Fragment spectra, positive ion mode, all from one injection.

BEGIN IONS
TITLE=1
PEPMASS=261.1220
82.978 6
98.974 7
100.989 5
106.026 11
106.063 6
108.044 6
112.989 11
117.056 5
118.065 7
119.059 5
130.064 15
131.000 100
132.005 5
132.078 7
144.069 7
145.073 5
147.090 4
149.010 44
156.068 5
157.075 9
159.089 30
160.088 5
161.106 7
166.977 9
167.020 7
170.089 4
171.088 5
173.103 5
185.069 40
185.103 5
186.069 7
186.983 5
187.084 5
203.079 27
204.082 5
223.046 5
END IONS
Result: Probably not a sample metabolite as such: calcium adduct ion, CaC11H22N2ONa+. (p = 0.53). tR 2.5 min.

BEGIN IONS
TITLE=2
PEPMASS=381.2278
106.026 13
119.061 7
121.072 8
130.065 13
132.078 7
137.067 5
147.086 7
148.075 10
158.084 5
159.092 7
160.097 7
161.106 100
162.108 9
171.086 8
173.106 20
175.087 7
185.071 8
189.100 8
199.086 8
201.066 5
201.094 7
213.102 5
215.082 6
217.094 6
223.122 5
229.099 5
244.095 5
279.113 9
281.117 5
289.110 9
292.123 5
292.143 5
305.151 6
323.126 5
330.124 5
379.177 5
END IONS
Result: Low-mass fragments fit 173.106 C11H13N2+, 171.086 C6H11N4O2+, 161.106 C10H13N2+. Formula: undetermined. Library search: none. tR 2.6 min.

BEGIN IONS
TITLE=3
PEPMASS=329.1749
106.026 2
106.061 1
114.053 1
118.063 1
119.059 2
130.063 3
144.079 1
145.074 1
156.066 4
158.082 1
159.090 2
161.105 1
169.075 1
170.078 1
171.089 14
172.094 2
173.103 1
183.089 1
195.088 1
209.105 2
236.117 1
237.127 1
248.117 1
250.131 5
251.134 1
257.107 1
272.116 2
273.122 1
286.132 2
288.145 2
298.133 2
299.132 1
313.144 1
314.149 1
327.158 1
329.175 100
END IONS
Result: Probably not a sample metabolite as such: calcium adduct ion, CaC17H27N3O+. (p = 0.52). tR 2.6 min.

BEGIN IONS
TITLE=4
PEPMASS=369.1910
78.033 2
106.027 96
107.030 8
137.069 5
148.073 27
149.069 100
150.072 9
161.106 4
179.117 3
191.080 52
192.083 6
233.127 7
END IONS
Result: Low-mass fragments fit 137.069 C7H9N2O+, 106.027 C6H4NO+. Formula: undetermined. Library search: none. tR 2.7 min.

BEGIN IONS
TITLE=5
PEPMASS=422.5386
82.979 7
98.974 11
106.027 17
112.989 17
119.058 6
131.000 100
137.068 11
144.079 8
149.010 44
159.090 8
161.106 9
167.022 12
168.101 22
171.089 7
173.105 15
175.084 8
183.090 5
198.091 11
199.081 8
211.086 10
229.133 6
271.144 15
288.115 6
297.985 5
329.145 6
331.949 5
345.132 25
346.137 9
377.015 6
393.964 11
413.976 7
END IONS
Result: Low-mass fragments fit 173.105 C11H13N2+, 171.089 C11H11N2+, 161.106 C10H13N2+, 159.090 C10H11N2+, 144.079 C10H10N+. Formula: undetermined. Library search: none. tR 2.9 min.

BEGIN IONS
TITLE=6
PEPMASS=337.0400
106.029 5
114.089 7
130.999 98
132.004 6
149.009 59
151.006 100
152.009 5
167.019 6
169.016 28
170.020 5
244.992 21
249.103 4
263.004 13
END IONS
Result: Reads as metal adduct ion. (p = 0.69). tR 3.6 min.

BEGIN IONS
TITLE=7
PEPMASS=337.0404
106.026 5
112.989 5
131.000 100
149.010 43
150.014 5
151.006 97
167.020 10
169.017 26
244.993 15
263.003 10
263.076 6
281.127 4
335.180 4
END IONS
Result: Reads as metal adduct ion. (p = 0.69). tR 3.6 min.

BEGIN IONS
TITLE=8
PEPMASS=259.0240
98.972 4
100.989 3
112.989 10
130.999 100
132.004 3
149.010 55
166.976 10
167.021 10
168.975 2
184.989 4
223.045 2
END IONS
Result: Reads as metal adduct ion. (p = 0.82). tR 3.8 min.

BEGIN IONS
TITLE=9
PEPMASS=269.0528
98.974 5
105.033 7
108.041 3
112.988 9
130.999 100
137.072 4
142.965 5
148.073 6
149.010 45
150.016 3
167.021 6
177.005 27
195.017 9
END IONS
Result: Reads as metal adduct ion. (p = 0.70). tR 4.1 min.

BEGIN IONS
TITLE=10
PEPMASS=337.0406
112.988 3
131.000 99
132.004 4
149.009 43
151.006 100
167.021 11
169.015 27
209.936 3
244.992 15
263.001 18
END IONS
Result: Reads as metal adduct ion. (p = 0.69). tR 4.1 min.

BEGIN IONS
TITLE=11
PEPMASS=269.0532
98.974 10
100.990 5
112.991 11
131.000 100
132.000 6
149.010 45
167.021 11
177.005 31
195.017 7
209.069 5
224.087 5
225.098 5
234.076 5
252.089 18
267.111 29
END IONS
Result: Reads as metal adduct ion. (p = 0.70). tR 4.2 min.

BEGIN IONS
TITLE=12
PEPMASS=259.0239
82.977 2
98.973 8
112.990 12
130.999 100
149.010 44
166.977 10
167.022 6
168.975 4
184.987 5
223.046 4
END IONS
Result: Reads as metal adduct ion. (p = 0.82). tR 4.3 min.

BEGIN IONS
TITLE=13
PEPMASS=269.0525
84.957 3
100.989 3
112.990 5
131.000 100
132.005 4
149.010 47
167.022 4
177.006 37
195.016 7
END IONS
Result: Reads as metal adduct ion. (p = 0.70). tR 4.6 min.

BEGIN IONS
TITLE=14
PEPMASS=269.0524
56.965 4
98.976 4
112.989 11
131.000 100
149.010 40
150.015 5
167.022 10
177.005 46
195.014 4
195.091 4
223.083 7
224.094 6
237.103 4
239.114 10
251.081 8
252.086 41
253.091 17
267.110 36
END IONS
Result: Reads as metal adduct ion. (p = 0.70). tR 4.6 min.

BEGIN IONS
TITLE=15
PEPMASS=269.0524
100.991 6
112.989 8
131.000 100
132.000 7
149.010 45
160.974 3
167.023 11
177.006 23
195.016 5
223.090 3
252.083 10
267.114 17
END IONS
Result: Reads as metal adduct ion. (p = 0.70). tR 4.6 min.

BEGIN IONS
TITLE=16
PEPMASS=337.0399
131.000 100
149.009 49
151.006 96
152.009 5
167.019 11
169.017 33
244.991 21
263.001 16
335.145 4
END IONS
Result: Reads as metal adduct ion. (p = 0.69). tR 4.7 min.

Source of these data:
Organism: Mus musculus
Mass spectrometer: maXis
Study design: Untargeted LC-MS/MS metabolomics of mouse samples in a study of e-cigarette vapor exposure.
This injection: method: C18 reversed-phase UHPLC, positive mode, maXis Impact; extract: methanol
Study: SEED - - E-cig
Keywords: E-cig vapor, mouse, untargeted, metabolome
